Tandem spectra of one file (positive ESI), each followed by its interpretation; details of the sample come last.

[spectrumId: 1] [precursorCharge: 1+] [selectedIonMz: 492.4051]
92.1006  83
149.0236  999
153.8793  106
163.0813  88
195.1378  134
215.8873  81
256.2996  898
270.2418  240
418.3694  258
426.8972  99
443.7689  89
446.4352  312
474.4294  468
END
Tentative composition C30H54NO4+. This scan alone may not settle the call. RT 47.4 min.
Peaks: m/z 149.0236 C8H5O3+ | m/z 195.1378 C12H19O2+ | m/z 256.2996 C17H38N+ | m/z 270.2418 C16H32NO2+ | m/z 418.3694 C27H48NO2+

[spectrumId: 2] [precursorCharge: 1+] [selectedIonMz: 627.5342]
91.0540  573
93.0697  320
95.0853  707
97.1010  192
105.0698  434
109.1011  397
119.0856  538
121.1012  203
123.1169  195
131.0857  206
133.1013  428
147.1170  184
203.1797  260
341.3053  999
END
Tentative composition C41H71O4+. RT 48.8 min.
Peaks: m/z 91.0540 C7H7+ | m/z 93.0697 C7H9+ | m/z 95.0853 C7H11+ | m/z 97.1010 C7H13+ | m/z 105.0698 C8H9+ | m/z 109.1011 C8H13+ | m/z 119.0856 C9H11+ | m/z 121.1012 C9H13+ | m/z 123.1169 C9H15+ | m/z 131.0857 C10H11+ | m/z 133.1013 C10H13+ | m/z 147.1170 C11H15+ | m/z 203.1797 C15H23+ | m/z 341.3053 C21H41O3+

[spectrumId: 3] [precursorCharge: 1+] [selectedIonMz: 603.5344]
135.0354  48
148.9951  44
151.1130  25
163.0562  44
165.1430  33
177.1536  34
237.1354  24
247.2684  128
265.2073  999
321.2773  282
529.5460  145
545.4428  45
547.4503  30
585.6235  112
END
Ion formula C39H71O4+; adduct and structure open. This scan alone may not settle the call. Some main peaks are unassigned, so the spectrum may be mixed. RT 48.0 min.

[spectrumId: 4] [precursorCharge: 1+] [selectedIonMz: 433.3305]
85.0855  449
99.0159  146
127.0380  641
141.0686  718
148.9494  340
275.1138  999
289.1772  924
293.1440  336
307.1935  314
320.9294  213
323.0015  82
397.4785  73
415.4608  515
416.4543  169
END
Tentative composition C27H45O4+. This scan alone may not settle the call. RT 46.9 min.

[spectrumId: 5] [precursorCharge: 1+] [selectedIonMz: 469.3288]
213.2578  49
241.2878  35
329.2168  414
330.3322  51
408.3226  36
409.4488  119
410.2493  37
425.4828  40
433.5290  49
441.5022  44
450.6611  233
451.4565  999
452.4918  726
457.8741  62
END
Tentative composition C28H46NaO4+. This ion alone may not settle the call. Some main peaks are unassigned, so the spectrum may be mixed. RT 48.5 min.

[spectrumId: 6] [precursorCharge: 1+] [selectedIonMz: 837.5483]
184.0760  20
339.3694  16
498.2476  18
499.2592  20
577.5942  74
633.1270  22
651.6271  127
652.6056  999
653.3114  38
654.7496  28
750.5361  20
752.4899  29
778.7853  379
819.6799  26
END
Tentative composition C43H82O13P+. This ion alone may not settle the call. RT 47.6 min.

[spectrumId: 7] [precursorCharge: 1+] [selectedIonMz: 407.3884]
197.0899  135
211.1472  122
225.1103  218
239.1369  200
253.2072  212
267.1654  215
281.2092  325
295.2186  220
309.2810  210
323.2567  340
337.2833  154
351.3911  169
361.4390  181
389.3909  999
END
Ion formula C27H51O2+; adduct and structure open. This scan alone may not settle the call. Some main peaks are unassigned, so the spectrum may be mixed. RT 47.6 min.

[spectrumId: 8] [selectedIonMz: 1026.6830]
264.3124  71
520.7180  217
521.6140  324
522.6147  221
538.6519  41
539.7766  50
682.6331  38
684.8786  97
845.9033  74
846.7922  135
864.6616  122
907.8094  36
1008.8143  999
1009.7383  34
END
Tentative composition C52H98NO18+. What was isolated is the M+2 isotope of that ion. RT 48.8 min.

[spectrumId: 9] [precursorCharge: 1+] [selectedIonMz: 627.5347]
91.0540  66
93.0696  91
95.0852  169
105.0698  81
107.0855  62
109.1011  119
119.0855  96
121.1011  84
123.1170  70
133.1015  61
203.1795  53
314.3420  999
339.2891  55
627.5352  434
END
Tentative composition C41H71O4+. Some main peaks are unassigned, so the spectrum may be mixed. RT 47.6 min.

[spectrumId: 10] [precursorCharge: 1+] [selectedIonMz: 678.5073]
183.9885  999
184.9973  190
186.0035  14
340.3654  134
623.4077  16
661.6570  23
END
Tentative composition C36H73NO8P+. This scan alone may not settle the call. RT 48.1 min.

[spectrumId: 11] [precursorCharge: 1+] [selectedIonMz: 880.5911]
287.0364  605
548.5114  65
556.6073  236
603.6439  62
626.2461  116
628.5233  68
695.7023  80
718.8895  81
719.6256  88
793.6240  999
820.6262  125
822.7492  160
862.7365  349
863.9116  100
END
Tentative composition C45H87NO13P+. This ion alone may not settle the call. RT 48.3 min.

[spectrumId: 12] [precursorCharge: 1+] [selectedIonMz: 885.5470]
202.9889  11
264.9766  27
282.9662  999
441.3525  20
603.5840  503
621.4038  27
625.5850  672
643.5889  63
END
Tentative composition C45H83NaO13P+. This scan alone may not settle the call. RT 48.4 min.

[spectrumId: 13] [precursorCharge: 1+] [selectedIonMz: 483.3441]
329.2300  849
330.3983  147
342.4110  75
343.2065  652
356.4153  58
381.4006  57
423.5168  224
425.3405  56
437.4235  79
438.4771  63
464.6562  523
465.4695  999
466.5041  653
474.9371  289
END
Ion formula C29H48NaO4+; adduct and structure open. This ion alone may not settle the call. RT 48.1 min.

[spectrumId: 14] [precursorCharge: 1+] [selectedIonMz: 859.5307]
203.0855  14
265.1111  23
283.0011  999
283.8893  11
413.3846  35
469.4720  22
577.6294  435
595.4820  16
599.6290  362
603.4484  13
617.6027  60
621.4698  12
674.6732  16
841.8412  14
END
Likely the lipid PI 34:1 (C43H81O13P, [M+Na]+). This scan alone may not settle the call. RT 47.5 min.

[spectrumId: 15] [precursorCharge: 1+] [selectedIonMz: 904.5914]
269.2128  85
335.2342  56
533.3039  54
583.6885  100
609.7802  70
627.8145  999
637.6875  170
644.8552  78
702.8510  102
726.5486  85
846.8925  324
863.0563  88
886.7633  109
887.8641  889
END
Tentative composition C47H87NO13P+. Some main peaks are unassigned, so the spectrum may be mixed. RT 48.9 min.

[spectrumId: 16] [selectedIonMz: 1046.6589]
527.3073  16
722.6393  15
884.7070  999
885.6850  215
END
Tentative composition C52H97NNaO18+. This ion alone may not settle the call. RT 48.8 min.

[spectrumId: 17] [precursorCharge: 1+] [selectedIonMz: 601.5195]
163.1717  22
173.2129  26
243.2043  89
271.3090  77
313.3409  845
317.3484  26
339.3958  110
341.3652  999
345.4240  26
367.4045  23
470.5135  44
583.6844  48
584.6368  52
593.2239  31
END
Tentative composition C39H69O4+. RT 47.1 min.

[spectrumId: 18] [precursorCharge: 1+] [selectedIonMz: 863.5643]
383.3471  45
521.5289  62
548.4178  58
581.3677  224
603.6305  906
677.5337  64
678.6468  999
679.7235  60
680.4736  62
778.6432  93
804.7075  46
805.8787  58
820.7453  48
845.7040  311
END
Tentative composition C45H84O13P+. This ion alone may not settle the call. Some main peaks are unassigned, so the spectrum may be mixed. RT 48.4 min.

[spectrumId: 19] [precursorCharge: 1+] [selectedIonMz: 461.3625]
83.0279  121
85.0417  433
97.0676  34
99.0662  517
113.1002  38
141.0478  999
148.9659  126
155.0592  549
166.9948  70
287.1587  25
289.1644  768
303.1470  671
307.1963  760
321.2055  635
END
Tentative composition C29H49O4+. This ion alone may not settle the call. Some main peaks are unassigned, so the spectrum may be mixed. RT 47.5 min.

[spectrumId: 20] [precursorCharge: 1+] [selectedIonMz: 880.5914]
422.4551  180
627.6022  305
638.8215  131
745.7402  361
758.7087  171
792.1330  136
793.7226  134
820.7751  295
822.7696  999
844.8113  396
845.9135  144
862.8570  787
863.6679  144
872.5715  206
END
Tentative composition C45H87NO13P+. Some main peaks are unassigned, so the spectrum may be mixed. RT 49.3 min.

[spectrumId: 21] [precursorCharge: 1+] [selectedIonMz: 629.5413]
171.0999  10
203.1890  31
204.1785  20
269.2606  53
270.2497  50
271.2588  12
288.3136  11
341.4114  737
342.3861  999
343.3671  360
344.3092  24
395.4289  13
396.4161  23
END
Tentative composition C41H71O4+. What was isolated is the M+2 isotope of that ion. RT 48.9 min.

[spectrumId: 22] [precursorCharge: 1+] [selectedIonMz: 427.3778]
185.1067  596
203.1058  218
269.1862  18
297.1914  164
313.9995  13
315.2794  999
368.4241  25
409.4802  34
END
Tentative composition C26H51O4+. This scan alone may not settle the call. Some main peaks are unassigned, so the spectrum may be mixed. RT 47.2 min.

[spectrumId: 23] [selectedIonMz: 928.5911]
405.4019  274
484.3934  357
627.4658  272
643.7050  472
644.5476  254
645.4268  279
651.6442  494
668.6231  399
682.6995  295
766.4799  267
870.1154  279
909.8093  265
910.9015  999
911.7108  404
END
Tentative composition C49H87NO13P+. Some main peaks are unassigned, so the spectrum may be mixed. RT 48.3 min.

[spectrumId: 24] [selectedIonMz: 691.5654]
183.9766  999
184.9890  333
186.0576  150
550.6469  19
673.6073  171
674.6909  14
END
Reads as inorganic or metal-containing ion. RT 49.3 min.

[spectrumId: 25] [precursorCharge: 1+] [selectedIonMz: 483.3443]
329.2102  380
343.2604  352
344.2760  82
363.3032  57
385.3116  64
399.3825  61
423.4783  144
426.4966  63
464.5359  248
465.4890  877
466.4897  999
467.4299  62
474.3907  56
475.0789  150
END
Ion formula C29H48NaO4+; adduct and structure open. This scan alone may not settle the call. Some main peaks are unassigned, so the spectrum may be mixed. RT 47.1 min.

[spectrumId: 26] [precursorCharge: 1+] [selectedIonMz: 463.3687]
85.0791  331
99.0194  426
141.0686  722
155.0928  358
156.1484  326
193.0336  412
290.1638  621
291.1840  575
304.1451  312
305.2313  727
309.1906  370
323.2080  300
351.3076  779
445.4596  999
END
Small ions: 155.0928 C6H11N4O+, 99.0194 C3H3N2O2+. RT 47.7 min.

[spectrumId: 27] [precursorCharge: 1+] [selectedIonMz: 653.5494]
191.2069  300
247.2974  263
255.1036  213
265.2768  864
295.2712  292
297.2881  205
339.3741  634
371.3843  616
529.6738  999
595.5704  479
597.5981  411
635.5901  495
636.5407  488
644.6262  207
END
Ion formula C43H73O4+; adduct and structure open. This scan alone may not settle the call. Some main peaks are unassigned, so the spectrum may be mixed. RT 48.6 min.

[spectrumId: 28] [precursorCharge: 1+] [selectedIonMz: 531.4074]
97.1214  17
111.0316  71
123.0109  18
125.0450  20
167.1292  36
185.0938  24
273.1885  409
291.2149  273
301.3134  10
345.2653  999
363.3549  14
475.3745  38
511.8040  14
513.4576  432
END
Tentative composition C30H59O5S+. This scan alone may not settle the call. RT 48.5 min.

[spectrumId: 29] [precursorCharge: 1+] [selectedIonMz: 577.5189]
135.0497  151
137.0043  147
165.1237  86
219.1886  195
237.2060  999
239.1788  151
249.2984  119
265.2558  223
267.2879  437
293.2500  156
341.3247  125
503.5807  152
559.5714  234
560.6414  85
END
Ion formula C37H69O4+; adduct and structure open. This scan alone may not settle the call. Some main peaks are unassigned, so the spectrum may be mixed. RT 48.2 min.

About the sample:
Source: Homo sapiens
Instrument: LTQ Orbitrap Velos
Material: primary lung fibroblasts
Treatment: icMERS-CoV infection
Method: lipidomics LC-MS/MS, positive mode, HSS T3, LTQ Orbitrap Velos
Time: 36 h
Study: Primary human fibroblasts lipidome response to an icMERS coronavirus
